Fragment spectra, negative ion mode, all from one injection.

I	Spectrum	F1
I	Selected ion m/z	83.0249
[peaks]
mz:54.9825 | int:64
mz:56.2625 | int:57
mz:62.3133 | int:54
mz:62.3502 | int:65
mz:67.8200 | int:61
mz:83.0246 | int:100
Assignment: Ion formula probably C3H3N2O-. This scan alone may not settle the call. Some main peaks are unassigned, so the spectrum may be mixed. Observed at 18.8 min. Energy setting: 35.

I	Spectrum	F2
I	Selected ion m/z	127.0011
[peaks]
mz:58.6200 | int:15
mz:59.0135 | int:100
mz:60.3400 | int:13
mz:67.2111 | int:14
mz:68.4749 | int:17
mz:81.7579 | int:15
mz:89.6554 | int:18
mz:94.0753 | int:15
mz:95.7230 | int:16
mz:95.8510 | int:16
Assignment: Ion formula probably C3H4NaO4-. Another ion of the same compound would help confirm this. Some main peaks are unassigned, so the spectrum may be mixed. Observed at 18.8 min. Energy setting: 35.

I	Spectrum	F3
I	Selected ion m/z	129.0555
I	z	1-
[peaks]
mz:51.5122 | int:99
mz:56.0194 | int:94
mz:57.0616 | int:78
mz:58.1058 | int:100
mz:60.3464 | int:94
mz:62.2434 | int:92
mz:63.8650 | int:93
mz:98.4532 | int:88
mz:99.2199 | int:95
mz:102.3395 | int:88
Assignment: Ion formula probably C6H9O3-. This scan alone may not settle the call. Some main peaks are unassigned, so the spectrum may be mixed. Observed at 18.8 min. Energy setting: 35.

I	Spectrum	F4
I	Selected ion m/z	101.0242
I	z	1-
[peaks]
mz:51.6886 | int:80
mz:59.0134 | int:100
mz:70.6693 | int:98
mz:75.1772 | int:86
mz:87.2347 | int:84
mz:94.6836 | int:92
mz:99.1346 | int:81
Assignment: Composition C4H5O3-; not identified further. This scan alone may not settle the call. Some main peaks are unassigned, so the spectrum may be mixed. Observed at 18.8 min. Energy setting: 35.

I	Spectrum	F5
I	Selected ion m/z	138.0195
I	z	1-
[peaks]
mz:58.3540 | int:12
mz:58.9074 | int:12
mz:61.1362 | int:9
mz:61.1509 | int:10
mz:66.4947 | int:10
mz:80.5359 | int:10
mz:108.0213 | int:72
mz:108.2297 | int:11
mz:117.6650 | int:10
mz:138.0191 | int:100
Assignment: Composition C6H4NO3-; not identified further. This scan alone may not settle the call. Observed at 18.9 min. Energy setting: 35.

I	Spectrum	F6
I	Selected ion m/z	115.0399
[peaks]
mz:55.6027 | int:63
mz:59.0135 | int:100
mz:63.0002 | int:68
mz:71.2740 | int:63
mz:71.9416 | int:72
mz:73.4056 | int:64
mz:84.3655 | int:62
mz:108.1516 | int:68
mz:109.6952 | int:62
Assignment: Composition C5H7O3-; not identified further. This scan alone may not settle the call. Some main peaks are unassigned, so the spectrum may be mixed. The spectrum may be mixed. Observed at 18.9 min. Energy setting: 35.

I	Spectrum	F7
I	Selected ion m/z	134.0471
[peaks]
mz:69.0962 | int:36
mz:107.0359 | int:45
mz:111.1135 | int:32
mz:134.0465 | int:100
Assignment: Composition C5H4N5-; not identified further. This scan alone may not settle the call. Observed at 18.8 min. Energy setting: 35.

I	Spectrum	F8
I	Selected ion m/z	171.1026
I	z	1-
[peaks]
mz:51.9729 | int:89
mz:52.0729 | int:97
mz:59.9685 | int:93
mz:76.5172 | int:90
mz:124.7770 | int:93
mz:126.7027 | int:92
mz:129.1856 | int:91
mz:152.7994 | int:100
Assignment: Ion formula probably C9H15O3-. Some main peaks are unassigned, so the spectrum may be mixed. Observed at 18.9 min. Energy setting: 35.

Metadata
Source: Vibrio cholerae
Acquired on: Thermo Fusion Orbitrap
Sample: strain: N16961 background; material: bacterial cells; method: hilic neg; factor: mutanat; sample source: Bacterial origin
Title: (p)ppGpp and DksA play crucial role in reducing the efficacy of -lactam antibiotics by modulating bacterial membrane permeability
